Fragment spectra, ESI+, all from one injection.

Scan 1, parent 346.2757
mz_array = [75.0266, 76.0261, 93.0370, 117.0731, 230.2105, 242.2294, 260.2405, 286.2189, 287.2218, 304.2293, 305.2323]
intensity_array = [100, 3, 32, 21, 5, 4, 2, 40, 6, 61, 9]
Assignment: Precursor loses C3H6 to 304.2293. Tentative formulas, best first: C19H40NO2S+ (score 0.13, explains 77%). Retention time: 11.4 min.

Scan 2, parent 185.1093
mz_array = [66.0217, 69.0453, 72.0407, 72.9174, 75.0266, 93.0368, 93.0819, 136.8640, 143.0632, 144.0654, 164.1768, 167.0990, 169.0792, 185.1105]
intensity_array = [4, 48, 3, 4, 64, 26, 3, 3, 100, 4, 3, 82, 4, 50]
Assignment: Precursor loses H2O to 167.0990, C3H6 to 143.0632. Small ions: 69.0453 C3H5N2+. Retention time: 11.3 min.

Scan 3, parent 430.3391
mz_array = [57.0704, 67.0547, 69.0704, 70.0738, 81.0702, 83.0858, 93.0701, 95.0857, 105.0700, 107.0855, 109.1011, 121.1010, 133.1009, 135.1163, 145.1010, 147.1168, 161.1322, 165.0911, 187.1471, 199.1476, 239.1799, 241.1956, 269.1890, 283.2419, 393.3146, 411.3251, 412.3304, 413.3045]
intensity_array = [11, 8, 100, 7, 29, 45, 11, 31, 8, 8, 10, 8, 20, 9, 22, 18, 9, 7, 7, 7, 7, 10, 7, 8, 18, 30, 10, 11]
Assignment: Small ions: 161.1322 C12H17+, 147.1168 C11H15+, 145.1010 C11H13+, 135.1163 C10H15+, 133.1009 C10H13+, 121.1010 C9H13+, 109.1011 C8H13+, 107.0855 C8H11+, 105.0700 C8H9+, 95.0857 C7H11+, 93.0701 C7H9+, 83.0858 C6H11+, 81.0702 C6H9+, 69.0704 C5H9+, 67.0547 C5H7+, 57.0704 C4H9+. Retention time: 11.4 min.

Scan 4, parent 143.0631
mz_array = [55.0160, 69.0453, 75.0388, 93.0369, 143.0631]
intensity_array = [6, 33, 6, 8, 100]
ann = ["", "C3H5N2+ (loss of C3H6S)", "", "", "C6H11N2S+ precursor"]
Assignment: C6H11N2S+; most likely C6H10N2S as [M+H]+. No structure assigned. (p = 0.90). Retention time: 11.6 min.

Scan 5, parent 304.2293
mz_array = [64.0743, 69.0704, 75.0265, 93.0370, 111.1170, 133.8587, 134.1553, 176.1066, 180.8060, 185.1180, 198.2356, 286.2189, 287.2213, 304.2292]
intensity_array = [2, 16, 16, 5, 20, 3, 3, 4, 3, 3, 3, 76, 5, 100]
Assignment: Precursor loses H2O to 286.2189. Tentative formulas, best first: C16H34NO2S+ (score 0.53, explains 62%). If right, neutral C16H33NO2S, [M+H]+. If C16H34NO2S+: fragment formulas: 286.2189 C16H32NOS+, 111.1170 C8H15+, 93.0370 C3H9OS+, 75.0265 C3H7S+, 69.0704 C5H9+. Retention time: 11.7 min.

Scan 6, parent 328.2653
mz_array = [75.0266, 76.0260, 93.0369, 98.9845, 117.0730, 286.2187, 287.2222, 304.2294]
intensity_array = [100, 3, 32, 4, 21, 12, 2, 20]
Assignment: Precursor loses C3H6 to 286.2187. Tentative formulas, best first: C19H38NOS+ (score 0.41, explains 67%). Retention time: 11.2 min.

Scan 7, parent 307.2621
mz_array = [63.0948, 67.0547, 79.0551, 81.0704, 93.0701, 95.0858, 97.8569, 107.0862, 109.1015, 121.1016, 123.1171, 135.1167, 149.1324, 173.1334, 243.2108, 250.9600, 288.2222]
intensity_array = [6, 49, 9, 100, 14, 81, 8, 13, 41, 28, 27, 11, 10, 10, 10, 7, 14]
ann = ["", "C5H7+", "C6H7+", "C6H9+", "C7H9+", "C7H11+", "", "C8H11+", "C8H13+", "C9H13+", "C9H15+", "C10H15+", "C11H17+", "", "C18H27+ (loss of C2H8O2)", "", ""]
Assignment: C20H35O2+; most likely C20H34O2 as [M+H]+. No structure assigned. Class: Fatty Acyls. (p = 0.92). Retention time: 11.2 min.

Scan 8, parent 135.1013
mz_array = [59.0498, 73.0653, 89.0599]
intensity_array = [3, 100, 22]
ann = ["", "C4H9O+ (loss of C2H6O2)", "C4H9O2+ (loss of C2H6O)"]
Assignment: Likely 2-(2-Ethoxyethoxy)ethanol, CCOCCOCCO (C6H14O3, [M+H]+). (p = 0.80). Retention time: 11.2 min.
Candidates for C6H14O3 [M+H]+, with the chance of each: 2-(2-Ethoxyethoxy)ethanol, CCOCCOCCO, p=0.80; none of these, p=0.20

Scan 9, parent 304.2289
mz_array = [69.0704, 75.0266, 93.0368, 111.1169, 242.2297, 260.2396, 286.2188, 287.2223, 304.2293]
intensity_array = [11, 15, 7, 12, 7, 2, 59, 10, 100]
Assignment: Precursor loses H2O to 286.2188. Small ions: 111.1169 C8H15+, 69.0704 C5H9+. Tentative formulas, best first: C16H34NO2S+ (score 0.39, explains 70%). Retention time: 11.3 min.

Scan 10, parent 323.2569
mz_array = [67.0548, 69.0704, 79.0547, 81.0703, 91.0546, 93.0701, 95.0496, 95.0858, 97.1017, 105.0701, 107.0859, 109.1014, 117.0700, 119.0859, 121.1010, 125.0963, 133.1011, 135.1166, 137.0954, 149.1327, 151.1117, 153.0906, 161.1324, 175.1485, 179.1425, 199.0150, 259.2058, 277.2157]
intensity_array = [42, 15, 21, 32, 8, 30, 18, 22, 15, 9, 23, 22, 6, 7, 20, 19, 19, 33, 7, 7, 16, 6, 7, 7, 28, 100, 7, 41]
ann = ["C5H7+", "C5H9+", "C6H7+", "C6H9+", "C7H7+", "C7H9+", "C6H7O+", "C7H11+", "C7H13+", "C8H9+", "C8H11+", "C8H13+", "C9H9+", "C9H11+", "C9H13+", "C8H13O+", "C10H13+", "C10H15+", "C9H13O+", "C11H17+", "C10H15O+", "C9H13O2+", "C12H17+", "C13H19+", "C12H19O+", "", "C18H27O+ (loss of C2H8O2)", "C18H29O2+ (loss of C2H6O)"]
Assignment: Composition C20H35O3+; not identified further. (p = 1.00). Retention time: 11.2 min.

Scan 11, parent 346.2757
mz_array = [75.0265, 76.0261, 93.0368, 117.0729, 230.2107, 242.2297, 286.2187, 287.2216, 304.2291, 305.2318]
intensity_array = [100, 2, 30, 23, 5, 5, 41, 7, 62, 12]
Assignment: Precursor loses C3H6 to 304.2291. Tentative formulas, best first: C19H40NO2S+ (score 0.10, explains 81%). Retention time: 11.8 min.

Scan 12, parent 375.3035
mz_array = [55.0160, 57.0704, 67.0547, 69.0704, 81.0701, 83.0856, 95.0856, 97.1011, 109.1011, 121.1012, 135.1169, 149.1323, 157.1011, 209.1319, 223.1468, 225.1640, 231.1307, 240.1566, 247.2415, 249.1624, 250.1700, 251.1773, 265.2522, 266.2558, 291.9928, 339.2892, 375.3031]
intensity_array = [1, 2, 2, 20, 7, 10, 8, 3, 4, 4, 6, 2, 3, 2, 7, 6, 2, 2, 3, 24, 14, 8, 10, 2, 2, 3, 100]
ann = ["", "C4H9+", "C5H7+", "C5H9+", "C6H9+", "C6H11+", "C7H11+", "C7H13+", "C8H13+", "C9H13+", "C10H15+", "C11H17+", "C12H13+", "C16H17+", "", "C17H21+", "", "", "C18H31+", "", "", "", "", "", "", "", "C28H39+ precursor"]
Assignment: Composition C28H39+; not identified further. This ion alone may not settle the call. (p = 0.93). Retention time: 11.5 min.

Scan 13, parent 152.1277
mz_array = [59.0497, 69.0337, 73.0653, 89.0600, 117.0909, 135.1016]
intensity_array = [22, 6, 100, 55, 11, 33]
ann = ["C3H7O+ (loss of C3H11NO2)", "C4H5O+ (loss of C2H13NO2)", "C4H9O+ (loss of C2H9NO2)", "C4H9O2+ (loss of C2H9NO)", "C6H13O2+ (loss of H2O + NH3)", "C6H15O3+ (loss of NH3)"]
Assignment: Likely 2-(2-Ethoxyethoxy)ethanol, CCOCCOCCO (C6H14O3, [M+NH4]+). (p = 0.81). Retention time: 11.6 min.
Candidates for C6H14O3 [M+NH4]+, with the chance of each: 2-(2-Ethoxyethoxy)ethanol, CCOCCOCCO, p=0.81; none of these, p=0.19

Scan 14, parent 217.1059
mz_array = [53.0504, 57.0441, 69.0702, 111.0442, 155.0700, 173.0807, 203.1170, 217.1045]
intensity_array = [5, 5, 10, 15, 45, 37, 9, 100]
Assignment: Tentative formulas, best first: C10H17O5+ (score 0.68, explains 73%). If right, neutral C10H16O5, [M+H]+. If C10H17O5+: fragments: 173.0807 C8H13O4+, 155.0700 C8H11O3+, 111.0442 C6H7O2+, 69.0702 C5H9+. Retention time: 11.7 min.

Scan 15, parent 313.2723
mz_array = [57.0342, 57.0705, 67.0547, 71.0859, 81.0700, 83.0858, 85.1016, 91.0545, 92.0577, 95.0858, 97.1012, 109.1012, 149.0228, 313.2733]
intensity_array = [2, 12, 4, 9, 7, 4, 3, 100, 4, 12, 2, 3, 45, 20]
ann = ["", "C4H9+", "", "C5H11+", "C6H9+", "C6H11+", "", "C7H7+", "", "C7H11+", "", "", "", "C19H37O3+ precursor"]
Assignment: A weak lead: MG 16:0, C19H38O4, [M+H-H2O]+. (p = 0.57). Retention time: 11.5 min.

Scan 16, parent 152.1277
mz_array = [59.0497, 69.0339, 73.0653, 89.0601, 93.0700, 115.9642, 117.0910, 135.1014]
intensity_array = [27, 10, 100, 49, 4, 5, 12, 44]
ann = ["C3H7O+ (loss of C3H11NO2)", "C4H5O+ (loss of C2H13NO2)", "C4H9O+ (loss of C2H9NO2)", "C4H9O2+ (loss of C2H9NO)", "", "", "C6H13O2+ (loss of H2O + NH3)", "C6H15O3+ (loss of NH3)"]
Assignment: Likely 2-(2-Ethoxyethoxy)ethanol, CCOCCOCCO (C6H14O3, [M+NH4]+). Class: Organooxygen compounds. (p = 0.81). Retention time: 11.2 min.
Candidates for C6H14O3 [M+NH4]+, with the chance of each: 2-(2-Ethoxyethoxy)ethanol, CCOCCOCCO, p=0.81; none of these, p=0.19

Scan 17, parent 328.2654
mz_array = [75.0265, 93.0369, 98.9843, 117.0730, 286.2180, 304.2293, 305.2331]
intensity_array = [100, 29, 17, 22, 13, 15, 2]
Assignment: Tentative formulas, best first: C19H38NOS+ (score 0.42, explains 57%). Retention time: 11.5 min.

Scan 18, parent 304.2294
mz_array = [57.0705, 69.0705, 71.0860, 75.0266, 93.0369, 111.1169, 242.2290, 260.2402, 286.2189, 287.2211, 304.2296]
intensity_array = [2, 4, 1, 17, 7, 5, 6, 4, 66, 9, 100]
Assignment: Precursor loses H2O to 286.2189. Small ions: 111.1169 C8H15+, 69.0705 C5H9+. Tentative formulas, best first: C16H34NO2S+ (score 0.48, explains 81%). Retention time: 11.2 min.

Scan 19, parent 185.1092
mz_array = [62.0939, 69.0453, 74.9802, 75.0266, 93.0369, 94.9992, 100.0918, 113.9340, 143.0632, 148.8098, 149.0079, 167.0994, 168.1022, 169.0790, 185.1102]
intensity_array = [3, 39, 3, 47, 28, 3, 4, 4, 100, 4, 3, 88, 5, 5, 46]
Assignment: Precursor loses H2O to 167.0994, C3H6 to 143.0632. Retention time: 11.7 min.

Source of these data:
Organisms in the study include: Bacteria, Fungi
MS platform: Q Exactive Plus
Material: building material coupon swab
Setting: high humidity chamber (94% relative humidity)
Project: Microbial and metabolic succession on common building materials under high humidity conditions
Keywords: metabolomics, built environment
